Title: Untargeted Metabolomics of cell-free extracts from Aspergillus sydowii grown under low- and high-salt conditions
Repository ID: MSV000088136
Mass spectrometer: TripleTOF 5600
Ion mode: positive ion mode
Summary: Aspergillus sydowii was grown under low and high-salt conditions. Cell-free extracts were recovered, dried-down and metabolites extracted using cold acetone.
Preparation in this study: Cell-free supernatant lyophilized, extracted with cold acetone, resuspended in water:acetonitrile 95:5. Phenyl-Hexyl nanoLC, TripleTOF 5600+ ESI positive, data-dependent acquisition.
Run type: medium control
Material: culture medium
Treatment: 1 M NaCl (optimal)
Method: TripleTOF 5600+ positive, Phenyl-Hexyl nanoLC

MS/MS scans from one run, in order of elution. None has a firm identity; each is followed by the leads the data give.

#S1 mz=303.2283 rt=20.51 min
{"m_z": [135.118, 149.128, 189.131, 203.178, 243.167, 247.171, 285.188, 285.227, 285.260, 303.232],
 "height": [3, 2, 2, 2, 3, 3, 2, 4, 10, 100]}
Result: Ion formula probably C20H31O2+. A better scan would help confirm this.

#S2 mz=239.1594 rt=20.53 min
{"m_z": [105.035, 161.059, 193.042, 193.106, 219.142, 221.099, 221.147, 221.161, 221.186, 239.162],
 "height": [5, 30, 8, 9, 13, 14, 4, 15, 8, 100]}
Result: Ion formula probably C12H24NaO3+. This ion alone may not settle the call.

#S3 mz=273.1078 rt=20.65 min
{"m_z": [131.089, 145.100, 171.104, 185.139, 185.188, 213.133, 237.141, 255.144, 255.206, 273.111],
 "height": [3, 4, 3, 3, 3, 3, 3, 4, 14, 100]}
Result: The ion is C14H18NaO4+. This ion alone may not settle the call.

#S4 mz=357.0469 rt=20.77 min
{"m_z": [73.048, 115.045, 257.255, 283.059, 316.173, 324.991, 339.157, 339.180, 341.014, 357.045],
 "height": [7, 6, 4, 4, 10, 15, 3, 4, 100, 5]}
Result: Likely siloxane background ion. (p = 0.95)

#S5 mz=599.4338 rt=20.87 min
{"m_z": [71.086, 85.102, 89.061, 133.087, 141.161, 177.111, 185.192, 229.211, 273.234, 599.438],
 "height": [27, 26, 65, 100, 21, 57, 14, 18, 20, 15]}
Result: [M+H]+ of C30H62O11; a weak lead is CCCCCCCCCCOCCOCCOCCOCCOCCOCCOCCOCCOCCOCCO or something close to it. (p = 0.57).
Annotated peaks: 599.438: precursor; 185.192: C12H25O+; 177.111: C8H17O4+; 133.087: C6H13O3+; 89.061: C4H9O2+; 85.102: C6H13+; 71.086: C5H11+
Chance of each structure for C30H62O11 [M+H]+: CCCCCCCCCCOCCOCCOCCOCCOCCOCCOCCOCCOCCOCCO (0.57); CCCCCCC(CCC)OCCOCCOCCOCCOCCOCCOCCOCCOCCOCCO (0.03); other (0.40)

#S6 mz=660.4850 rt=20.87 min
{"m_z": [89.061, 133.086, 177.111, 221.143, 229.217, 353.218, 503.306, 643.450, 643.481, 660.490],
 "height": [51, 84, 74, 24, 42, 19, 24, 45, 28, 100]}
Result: Ion formula probably C32H70NO12+. (p = 0.75).
Annotated peaks: 660.490: precursor; 503.306: C22H47O12+; 353.218: C16H33O8+; 229.217: C14H29O2+; 133.086: C6H13O3+; 89.061: C4H9O2+

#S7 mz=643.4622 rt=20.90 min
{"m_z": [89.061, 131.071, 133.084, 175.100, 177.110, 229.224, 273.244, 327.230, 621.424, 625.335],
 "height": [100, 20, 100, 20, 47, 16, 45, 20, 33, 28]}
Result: Ion formula probably C32H67O12+.

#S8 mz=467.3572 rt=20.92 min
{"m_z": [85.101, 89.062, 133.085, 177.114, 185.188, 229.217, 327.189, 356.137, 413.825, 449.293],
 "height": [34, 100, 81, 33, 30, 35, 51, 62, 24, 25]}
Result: Ion C24H51O8+, likely [M+H]+ of C24H50O8; structure open. (p = 0.75).
Annotated peaks: 229.217: C14H29O2+; 177.114: C8H17O4+; 133.085: C6H13O3+; 89.062: C4H9O2+; 85.101: C6H13+
Chance of each structure for C24H50O8 [M+H]+: CCCCCCCCCCOCCOCCOCCOCCOCCOCCOCCO (0.38); CCCCCCCCCCC(O)COCCOCCOCCOCCOCCOCCO (0.05); other (0.57)

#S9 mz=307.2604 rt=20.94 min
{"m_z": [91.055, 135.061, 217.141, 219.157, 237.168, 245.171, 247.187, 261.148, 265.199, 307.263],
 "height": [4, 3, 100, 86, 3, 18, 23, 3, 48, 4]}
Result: Ion C20H35O2+, likely [M+H]+ of C20H34O2; structure open. Some main peaks are unassigned, so the spectrum may be mixed.

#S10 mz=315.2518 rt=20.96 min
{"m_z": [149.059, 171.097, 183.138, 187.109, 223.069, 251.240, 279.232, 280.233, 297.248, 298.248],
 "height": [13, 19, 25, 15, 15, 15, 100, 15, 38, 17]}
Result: Ion formula probably C18H35O4+. (p = 0.57).
Annotated peaks: 279.232: C18H31O2+ (loss of 2 H2O); 251.240: C17H31O+ (loss of CH2O2 + H2O); 183.138: C11H19O2+

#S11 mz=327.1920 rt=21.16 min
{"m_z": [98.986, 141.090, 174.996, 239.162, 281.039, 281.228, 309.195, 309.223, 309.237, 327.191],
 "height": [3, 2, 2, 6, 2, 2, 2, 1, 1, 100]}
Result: Ion formula probably C19H28NaO3+. This ion alone may not settle the call. (p = 0.80).
Annotated peaks: 239.162: C12H24NaO3+ (loss of C7H4)

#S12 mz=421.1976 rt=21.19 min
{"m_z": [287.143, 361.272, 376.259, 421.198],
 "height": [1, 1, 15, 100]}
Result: The ion is C24H30NaO5+. This ion alone may not settle the call.

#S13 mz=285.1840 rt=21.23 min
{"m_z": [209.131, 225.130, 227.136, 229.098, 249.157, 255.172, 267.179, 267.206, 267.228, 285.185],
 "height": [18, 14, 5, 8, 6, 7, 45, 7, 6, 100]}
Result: Ion formula probably C19H25O2+.

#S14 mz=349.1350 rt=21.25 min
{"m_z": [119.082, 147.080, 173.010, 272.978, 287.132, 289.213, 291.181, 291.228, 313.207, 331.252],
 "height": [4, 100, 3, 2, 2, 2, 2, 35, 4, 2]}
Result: Ion formula probably C22H22O2P+.

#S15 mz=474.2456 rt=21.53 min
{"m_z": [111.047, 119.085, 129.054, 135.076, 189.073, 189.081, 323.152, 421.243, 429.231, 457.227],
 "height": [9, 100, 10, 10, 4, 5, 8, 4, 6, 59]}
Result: Ion C26H36NO7+, likely [M+NH4]+ of C26H32O7; structure open. (p = 0.73).
Annotated peaks: 457.227: C26H33O7+ (loss of NH3); 429.231: C25H33O6+ (loss of CH3NO); 323.152: C17H23O6+; 129.054: C6H9O3+; 119.085: C9H11+
Chance of each structure for C26H32O7 [M+NH4]+: CC(=O)OCC(O)C1OC(c2ccc(C)c(C)c2)OC2COC(c3ccc(C)c(C)c3)OC21 (in silico) (0.14); other (0.86)

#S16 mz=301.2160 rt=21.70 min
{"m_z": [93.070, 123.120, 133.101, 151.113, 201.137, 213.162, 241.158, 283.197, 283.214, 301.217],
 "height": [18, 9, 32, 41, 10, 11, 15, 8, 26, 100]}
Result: Ion formula probably C20H29O2+. (p = 0.89).
Annotated peaks: 301.217: precursor; 241.158: C17H21O+ (loss of C3H8O); 151.113: C10H15O+; 133.101: C10H13+; 93.070: C7H9+

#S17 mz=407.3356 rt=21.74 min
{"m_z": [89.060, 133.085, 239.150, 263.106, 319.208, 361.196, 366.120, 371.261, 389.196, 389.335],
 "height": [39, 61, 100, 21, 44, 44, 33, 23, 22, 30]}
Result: [M+H]+ of C22H46O6; a weak lead is Laureth-5, CCCCCCCCCCCCOCCOCCOCCOCCOCCO or something close to it.

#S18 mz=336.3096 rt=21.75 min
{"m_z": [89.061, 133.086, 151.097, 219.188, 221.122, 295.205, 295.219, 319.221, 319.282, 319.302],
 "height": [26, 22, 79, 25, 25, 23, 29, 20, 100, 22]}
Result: Likely Triethylene Glycol Monododecyl Ether, CCCCCCCCCCCCOCCOCCOCCO or a close isomer (C18H38O4, [M+NH4]+). (p = 0.75).
Annotated peaks: 319.282: C18H39O4+ (loss of NH3); 151.097: C6H15O4+
Chance of each structure for C18H38O4 [M+NH4]+: Triethylene Glycol Monododecyl Ether, CCCCCCCCCCCCOCCOCCOCCO (0.43); 2-[2-[2-(5-methylundecoxy)ethoxy]ethoxy]ethanol, CCCCCCC(C)CCCCOCCOCCOCCO (0.04); other (0.53)

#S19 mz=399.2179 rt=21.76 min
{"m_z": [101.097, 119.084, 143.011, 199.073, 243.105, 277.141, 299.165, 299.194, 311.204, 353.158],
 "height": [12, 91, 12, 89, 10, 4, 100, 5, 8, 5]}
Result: Ion formula probably C24H31O5+. This ion alone may not settle the call. (p = 0.79).
Annotated peaks: 311.204: C21H27O2+ (loss of C3H4O3); 299.165: C19H23O3+; 243.105: C15H15O3+; 119.084: C9H11+; 101.097: C6H13O+

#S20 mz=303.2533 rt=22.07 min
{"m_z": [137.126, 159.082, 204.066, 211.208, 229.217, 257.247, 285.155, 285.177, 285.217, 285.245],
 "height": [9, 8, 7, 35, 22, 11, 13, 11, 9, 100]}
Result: Likely the lipid MG 14:0 (C17H34O4, [M+H]+). (p = 0.89).
Annotated peaks: 285.245: C17H33O3+ (loss of H2O); 257.247: C16H33O2+ (loss of CH2O2); 229.217: C14H29O2+ (loss of C3H6O2); 211.208: C14H27O+ (loss of C3H8O3)

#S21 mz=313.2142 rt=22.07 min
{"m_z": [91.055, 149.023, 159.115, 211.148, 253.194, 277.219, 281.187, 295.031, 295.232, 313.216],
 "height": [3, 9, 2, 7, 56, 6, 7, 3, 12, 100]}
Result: Ion formula probably C21H29O2+. (p = 0.69).
Annotated peaks: 313.216: precursor; 253.194: C19H25+ (loss of C2H4O2); 211.148: C16H19+; 91.055: C7H7+

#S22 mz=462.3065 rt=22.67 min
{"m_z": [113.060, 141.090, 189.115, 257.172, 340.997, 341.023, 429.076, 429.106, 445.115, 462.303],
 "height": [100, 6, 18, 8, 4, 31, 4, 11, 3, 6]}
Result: Ion formula probably C23H44NO8+. (p = 0.51).
Annotated peaks: 462.303: precursor; 141.090: C8H13O2+; 113.060: C6H9O2+

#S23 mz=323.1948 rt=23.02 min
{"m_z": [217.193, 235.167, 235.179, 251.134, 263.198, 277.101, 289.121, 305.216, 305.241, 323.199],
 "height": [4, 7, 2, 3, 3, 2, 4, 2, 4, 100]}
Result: The ion is C20H28NaO2+. This ion alone may not settle the call.

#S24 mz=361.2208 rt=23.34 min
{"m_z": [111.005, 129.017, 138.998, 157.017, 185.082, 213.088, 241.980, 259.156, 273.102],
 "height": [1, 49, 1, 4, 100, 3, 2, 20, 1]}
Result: Likely Tributyl citrate, CCCCOC(=O)CC(O)(CC(=O)OCCCC)C(=O)OCCCC or a close isomer (C18H32O7, [M+H]+). Likely class: Carboxylic acids and derivatives. (p = 0.89).
Annotated peaks: 259.156: C13H23O5+; 185.082: C9H13O4+; 129.017: C5H5O4+
Chance of each structure for C18H32O7 [M+H]+: Tributyl citrate, CCCCOC(=O)CC(O)(CC(=O)OCCCC)C(=O)OCCCC (0.45); tris(2-methylpropyl) 2-hydroxypropane-1,2,3-tricarboxylate, CC(C)COC(=O)CC(O)(CC(=O)OCC(C)C)C(=O)OCC(C)C (0.05); other (0.50)

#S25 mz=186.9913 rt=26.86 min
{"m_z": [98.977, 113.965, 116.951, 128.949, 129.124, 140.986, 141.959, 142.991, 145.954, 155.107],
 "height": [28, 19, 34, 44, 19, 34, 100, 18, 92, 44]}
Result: Likely inorganic or metal-containing ion. (p = 0.80)
